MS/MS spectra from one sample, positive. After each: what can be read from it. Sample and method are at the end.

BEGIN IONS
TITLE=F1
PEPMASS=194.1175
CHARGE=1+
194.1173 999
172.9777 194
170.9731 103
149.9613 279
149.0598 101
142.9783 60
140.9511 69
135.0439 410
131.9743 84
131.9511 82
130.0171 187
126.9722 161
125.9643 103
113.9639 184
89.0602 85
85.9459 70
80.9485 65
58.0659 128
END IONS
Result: Ion formula C11H16NO2+; adduct and structure open. This scan alone may not settle the call. RT = 3.4 min

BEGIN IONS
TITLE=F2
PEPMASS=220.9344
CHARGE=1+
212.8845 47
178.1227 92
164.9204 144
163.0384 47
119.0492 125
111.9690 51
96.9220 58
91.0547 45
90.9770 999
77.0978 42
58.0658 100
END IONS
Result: Reads as inorganic or metal-containing ion. This scan alone may not settle the call. RT = 3.4 min

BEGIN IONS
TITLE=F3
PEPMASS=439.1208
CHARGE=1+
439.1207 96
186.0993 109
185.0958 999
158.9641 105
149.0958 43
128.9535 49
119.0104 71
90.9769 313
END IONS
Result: C18H24NaO11+; most likely C18H24O11 as [M+Na]+. No structure assigned. Another ion of the same compound would help confirm this. RT = 3.4 min.
Peak formulas, by exact mass: 439.1207 = C18H24NaO11+ precursor; 185.0958 = C13H13O+; 149.0958 = C10H13O+; 119.0104 = C5H4NaO2+

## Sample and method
Organism or sample type: Homo sapiens
Acquired on: Q Exactive
Sample: material: blood plasma
Data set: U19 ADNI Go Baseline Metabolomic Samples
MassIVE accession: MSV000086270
